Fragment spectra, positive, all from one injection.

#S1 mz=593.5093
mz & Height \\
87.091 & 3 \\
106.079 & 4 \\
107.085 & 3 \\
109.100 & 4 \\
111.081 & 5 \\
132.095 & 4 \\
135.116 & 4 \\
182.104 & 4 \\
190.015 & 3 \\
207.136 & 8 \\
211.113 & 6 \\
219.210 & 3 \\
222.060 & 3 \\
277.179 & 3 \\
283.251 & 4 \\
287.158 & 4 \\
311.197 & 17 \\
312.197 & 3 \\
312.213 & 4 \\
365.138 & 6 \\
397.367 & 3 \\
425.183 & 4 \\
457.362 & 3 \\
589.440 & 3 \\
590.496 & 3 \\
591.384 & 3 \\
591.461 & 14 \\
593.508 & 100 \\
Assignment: Ion formula probably C35H70NaO5+. Another ion of the same compound would help confirm this. Elutes at 11.4 min.

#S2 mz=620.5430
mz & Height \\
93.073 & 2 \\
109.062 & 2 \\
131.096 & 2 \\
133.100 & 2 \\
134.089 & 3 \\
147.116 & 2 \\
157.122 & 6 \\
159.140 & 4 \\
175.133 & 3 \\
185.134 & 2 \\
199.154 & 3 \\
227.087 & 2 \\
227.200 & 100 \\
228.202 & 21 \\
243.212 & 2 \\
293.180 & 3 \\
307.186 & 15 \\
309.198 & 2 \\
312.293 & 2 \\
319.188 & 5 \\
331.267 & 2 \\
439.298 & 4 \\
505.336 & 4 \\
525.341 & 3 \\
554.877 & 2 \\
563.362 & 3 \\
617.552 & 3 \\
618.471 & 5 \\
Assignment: [M+NH4]+ of C35H70O7; a weak lead is CCCCCCCCCCCCCOCCOCCOCCOCCOCCOC(=O)CCCCCCCCCCC or something close to it. (p = 0.55). Elutes at 11.4 min.
Chance of each structure for C35H70O7 [M+NH4]+: CCCCCCCCCCCCCOCCOCCOCCOCCOCCOC(=O)CCCCCCCCCCC 55% | none of these 45%
Peaks: 227.200: C14H27O2+ | 157.122: C9H17O2+

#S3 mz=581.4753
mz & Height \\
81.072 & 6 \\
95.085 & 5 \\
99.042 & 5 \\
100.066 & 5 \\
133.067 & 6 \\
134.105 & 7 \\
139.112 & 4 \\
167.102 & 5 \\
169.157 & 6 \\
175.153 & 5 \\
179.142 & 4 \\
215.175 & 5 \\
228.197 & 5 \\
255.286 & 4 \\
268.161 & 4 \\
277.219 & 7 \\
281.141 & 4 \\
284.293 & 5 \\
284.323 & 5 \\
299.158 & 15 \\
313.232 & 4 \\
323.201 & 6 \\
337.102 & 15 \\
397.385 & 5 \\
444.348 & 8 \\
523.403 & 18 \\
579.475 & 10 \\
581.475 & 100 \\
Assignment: Ion formula probably C33H66NaO6+. Another ion of the same compound would help confirm this. Elutes at 11.4 min.

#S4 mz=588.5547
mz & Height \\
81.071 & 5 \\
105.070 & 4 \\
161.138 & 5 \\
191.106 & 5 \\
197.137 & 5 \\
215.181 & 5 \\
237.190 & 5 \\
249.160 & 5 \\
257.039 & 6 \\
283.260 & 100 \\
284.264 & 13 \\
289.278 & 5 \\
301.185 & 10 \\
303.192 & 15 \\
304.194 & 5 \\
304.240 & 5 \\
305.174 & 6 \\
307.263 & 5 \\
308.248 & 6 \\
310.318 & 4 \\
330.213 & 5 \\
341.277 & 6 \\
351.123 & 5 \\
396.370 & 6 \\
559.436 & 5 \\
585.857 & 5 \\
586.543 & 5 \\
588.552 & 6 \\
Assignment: Ion formula probably C35H74NO5+. A better scan would help confirm this. Some main peaks are unassigned, so the spectrum may be mixed. Elutes at 11.4 min.

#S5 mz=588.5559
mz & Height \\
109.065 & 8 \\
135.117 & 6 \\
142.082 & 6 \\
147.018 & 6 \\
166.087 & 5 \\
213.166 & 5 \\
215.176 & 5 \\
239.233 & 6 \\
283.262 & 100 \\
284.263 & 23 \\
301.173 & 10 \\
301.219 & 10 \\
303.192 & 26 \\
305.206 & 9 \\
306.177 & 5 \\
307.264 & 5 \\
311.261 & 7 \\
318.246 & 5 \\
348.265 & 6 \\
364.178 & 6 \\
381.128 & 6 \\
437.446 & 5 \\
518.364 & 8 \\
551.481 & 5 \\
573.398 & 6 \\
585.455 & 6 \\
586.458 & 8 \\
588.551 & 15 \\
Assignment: C35H74NO5+; most likely C35H70O5 as [M+NH4]+. No structure assigned. A better scan would help confirm this. (p = 0.83). Elutes at 11.4 min.
Chance of each structure for C35H70O5 [M+NH4]+: 2-[2-(2-tridecoxyethoxy)ethoxy]ethyl hexadecanoate, CCCCCCCCCCCCCCCC(=O)OCCOCCOCCOCCCCCCCCCCCCC 42% | none of these 58%
Peaks: 588.551: C35H74NO5+ precursor | 307.264: C20H35O2+ | 283.262: C18H35O2+ | 135.117: C10H15+ | 109.065: C7H9O+

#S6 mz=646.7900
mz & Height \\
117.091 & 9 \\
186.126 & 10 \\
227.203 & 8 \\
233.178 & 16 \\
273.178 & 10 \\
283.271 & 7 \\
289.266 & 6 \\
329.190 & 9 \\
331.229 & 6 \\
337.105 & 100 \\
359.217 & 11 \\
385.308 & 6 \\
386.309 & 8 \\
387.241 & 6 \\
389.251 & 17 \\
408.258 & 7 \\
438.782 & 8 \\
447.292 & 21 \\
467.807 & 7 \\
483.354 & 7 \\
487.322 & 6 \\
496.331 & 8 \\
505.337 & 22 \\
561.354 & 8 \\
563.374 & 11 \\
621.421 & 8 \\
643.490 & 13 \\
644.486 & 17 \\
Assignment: By mass alone: 117.091 C6H13O2+. Elutes at 11.5 min.

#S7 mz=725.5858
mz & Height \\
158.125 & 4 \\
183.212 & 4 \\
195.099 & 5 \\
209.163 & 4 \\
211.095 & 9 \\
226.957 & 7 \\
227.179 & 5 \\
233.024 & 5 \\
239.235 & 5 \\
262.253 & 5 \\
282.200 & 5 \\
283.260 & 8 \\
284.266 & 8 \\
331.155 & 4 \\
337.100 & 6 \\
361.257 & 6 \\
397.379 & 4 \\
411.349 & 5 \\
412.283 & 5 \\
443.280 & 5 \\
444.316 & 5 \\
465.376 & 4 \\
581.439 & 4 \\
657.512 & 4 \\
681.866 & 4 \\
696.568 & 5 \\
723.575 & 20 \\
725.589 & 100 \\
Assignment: Ion formula probably C41H82NaO8+. Another ion of the same compound would help confirm this. Elutes at 11.6 min.

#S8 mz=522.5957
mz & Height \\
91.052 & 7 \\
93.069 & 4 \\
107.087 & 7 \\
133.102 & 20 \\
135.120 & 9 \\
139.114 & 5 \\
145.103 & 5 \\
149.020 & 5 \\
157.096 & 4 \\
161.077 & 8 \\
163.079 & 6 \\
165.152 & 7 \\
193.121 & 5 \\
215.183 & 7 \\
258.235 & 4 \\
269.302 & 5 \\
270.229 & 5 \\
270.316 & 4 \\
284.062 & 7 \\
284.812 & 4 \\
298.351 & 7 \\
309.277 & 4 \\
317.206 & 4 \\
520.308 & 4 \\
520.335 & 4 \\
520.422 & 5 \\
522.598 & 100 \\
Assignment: Ion formula probably C36H76N+. Elutes at 11.6 min.

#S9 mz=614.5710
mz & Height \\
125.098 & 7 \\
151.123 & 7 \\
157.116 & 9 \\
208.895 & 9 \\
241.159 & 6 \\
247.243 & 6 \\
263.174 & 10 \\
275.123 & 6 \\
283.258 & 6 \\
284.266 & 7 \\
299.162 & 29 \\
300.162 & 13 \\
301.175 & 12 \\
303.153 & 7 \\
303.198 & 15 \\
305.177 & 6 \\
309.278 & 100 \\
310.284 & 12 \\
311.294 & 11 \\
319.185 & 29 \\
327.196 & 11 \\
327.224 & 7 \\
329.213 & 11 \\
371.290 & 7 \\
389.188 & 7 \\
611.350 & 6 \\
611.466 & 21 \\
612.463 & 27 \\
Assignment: Ion formula probably C37H76NO5+. Elutes at 11.6 min.

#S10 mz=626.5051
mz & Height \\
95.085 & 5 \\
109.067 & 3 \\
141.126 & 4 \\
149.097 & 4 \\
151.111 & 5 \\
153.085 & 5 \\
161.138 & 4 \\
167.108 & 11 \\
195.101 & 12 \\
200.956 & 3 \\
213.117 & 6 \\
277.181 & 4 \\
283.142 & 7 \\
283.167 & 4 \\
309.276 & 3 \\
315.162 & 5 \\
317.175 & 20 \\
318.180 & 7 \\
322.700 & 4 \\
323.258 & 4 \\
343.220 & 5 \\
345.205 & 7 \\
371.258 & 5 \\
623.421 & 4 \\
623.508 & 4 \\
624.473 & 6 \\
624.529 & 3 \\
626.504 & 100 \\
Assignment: By mass alone: 161.138 C6H17N4O+, 95.085 C7H11+. Elutes at 11.6 min.

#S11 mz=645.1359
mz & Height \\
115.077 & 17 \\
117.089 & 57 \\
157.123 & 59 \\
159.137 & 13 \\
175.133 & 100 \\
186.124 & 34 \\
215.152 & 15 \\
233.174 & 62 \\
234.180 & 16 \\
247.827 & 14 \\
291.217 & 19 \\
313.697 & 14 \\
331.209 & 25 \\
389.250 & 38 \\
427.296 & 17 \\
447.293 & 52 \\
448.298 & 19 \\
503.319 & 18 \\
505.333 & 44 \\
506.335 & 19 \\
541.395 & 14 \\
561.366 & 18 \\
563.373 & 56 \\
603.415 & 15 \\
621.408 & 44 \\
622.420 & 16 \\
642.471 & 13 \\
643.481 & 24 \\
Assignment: By mass alone: 159.137 C9H19O2+. Elutes at 11.6 min.

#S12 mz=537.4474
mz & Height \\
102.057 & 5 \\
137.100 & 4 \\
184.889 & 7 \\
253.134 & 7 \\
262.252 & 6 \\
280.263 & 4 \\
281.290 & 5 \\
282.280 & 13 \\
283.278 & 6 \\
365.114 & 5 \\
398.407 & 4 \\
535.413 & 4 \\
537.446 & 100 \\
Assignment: Ion formula C31H62NaO5+; adduct and structure open. Another ion of the same compound would help confirm this. Elutes at 11.6 min.

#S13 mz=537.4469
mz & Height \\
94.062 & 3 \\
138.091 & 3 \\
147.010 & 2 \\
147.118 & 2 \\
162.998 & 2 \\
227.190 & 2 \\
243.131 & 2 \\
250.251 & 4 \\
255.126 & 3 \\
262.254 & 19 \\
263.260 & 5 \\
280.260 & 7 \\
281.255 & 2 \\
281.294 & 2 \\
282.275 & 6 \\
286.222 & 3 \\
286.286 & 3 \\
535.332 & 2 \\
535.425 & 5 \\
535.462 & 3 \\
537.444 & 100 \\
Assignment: Ion formula probably C31H62NaO5+. Another ion of the same compound would help confirm this. Elutes at 11.7 min.

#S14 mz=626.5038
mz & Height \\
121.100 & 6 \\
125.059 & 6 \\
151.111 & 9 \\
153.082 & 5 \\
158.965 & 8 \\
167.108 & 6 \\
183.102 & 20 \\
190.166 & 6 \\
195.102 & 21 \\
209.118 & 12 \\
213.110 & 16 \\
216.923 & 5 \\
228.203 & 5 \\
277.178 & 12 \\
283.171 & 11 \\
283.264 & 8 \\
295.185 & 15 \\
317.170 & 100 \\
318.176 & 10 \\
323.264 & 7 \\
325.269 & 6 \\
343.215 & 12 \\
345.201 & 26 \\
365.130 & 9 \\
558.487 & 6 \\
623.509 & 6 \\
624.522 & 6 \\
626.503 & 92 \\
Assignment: By mass alone: 125.059 C7H9O2+, 121.100 C9H13+. Elutes at 11.7 min.

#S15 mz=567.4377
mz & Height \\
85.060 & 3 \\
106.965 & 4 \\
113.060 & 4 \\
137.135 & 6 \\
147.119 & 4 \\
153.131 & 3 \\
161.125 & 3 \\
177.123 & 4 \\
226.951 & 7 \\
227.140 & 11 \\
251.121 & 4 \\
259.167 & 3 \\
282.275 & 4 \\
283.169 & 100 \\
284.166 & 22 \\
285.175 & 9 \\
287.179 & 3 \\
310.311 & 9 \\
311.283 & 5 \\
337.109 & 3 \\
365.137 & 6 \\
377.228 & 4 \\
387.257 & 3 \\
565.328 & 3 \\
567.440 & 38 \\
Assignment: Ion formula probably C37H59O4+. A better scan would help confirm this. (p = 0.81). Elutes at 11.7 min.
Chance of each structure for C37H60O5 [M+H-H2O]+: Hericene C, CCCCCCCCCCCCCCCCCC(=O)OCc1cc(OC)c(CC=C(C)CCC=C(C)C)c(O)c1C=O 15% | none of these 85%
Peaks: 567.440: C37H59O4+ precursor | 283.169: C19H23O2+

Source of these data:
Organism: Homo sapiens
Instrument: maXis
Study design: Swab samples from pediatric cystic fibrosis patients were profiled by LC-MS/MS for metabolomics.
Sample metadata: method: maXis LC-MS/MS; clinical group: pediatric cystic fibrosis
Title: Pediatric CF samples
